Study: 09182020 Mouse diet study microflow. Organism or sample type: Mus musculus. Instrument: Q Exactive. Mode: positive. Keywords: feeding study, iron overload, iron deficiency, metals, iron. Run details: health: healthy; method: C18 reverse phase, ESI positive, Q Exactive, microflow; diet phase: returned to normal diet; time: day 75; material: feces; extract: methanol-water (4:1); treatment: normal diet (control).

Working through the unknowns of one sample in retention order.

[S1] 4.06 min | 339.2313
70-100%	339.2323 [C23H31O2+ precursor]
10-30%	81.0706 [C6H9+]; 105.0703 [C8H9+]; 157.1015 [C12H13+ loss of C11H18O2]; 159.1170 [C12H15+ loss of C11H16O2]; 171.1169 [C13H15+ loss of C10H16O2]; 177.0550; 211.1477 [C16H19+ loss of C7H12O2]; 279.2112 [C21H27+ loss of C2H4O2]; 321.2217 [C23H29O+ loss of H2O]
0-10%	95.0863 [C7H11+]; 107.0860 [C8H11+]; 131.0858 [C10H11+]; 143.0857 [C11H11+ loss of C12H20O2]; 145.1014 [C11H13+ loss of C12H18O2]; 147.1172 [C11H15+ loss of C12H16O2]; 169.1010 [C13H13+ loss of C10H18O2]; 185.1333 [C14H17+ loss of C9H14O2]; 197.1331 [C15H17+ loss of C8H14O2]; 215.1069 [C14H15O2+ loss of C9H16]; 231.1382 [C15H19O2+ loss of C8H12]; 252.1872 [C19H24+•]
-> Ion formula C23H31O2+; adduct and structure open. Confidence 1.00.

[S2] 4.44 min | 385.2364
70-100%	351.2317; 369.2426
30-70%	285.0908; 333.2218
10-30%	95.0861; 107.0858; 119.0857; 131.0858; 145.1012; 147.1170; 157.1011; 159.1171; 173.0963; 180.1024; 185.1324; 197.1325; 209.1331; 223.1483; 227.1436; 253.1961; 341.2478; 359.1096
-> Ion formula probably C24H33O4+.

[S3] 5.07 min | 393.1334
70-100%	179.0340 [C9H7O4+]
30-70%	299.0909
10-30%	393.1386 [C23H21O6+ precursor]
0-10%	197.0443 [C9H9O5+ loss of C14H12O]; 205.0493; 299.0557 [C16H11O6+ loss of C7H10]; 357.2719; 375.2801
-> Ion C23H21O6+, likely [M+H]+ of C23H20O6; structure open. Confidence 0.87.
Possible structures for C23H20O6 [M+H]+ (probability): COc1cc(O)c(Cc2ccccc2O)c(O)c1C(=O)C=Cc1ccc(O)cc1: 7%; COc1cc(O)c(Cc2ccccc2O)c2c1C(=O)CC(c1ccc(O)cc1)O2 (in silico): 4%; Methylphelligrin B, COc1cc(O)c2c(c1Cc1ccccc1O)OC(c1ccc(O)cc1)CC2=O: 4%; other: 85%

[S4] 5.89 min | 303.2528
70-100%	95.0861 [C7H11+]; 285.2429 [C17H33O3+ loss of H2O]
30-70%	81.0706 [C6H9+]; 85.1019 [C6H13+]; 109.1016 [C8H13+ loss of C9H22O4]; 211.2060 [C14H27O+ loss of C3H8O3]
10-30%	83.0864 [C6H11+]; 97.1017 [C7H13+]; 111.1172 [C8H15+ loss of C9H20O4]; 123.1172 [C9H15+ loss of C8H20O4]; 180.1020
0-10%	75.0447; 89.0603; 93.0704; 105.0701; 107.0497 [C7H7O+ loss of C10H28O3]; 124.0761; 137.1326 [C10H17+ loss of C7H18O4]; 149.0963; 193.1949 [C14H25+ loss of C3H10O4]; 229.2174 [C14H29O2+ loss of C3H6O2]; 293.0286
-> Tentatively the lipid MG 14:0 (C17H34O4, [M+H]+). Confidence 0.63.

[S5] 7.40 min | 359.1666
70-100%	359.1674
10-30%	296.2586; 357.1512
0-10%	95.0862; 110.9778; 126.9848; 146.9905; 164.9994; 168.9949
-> Ion formula probably C15H28NaO8+. Another ion of the same compound would help confirm this.
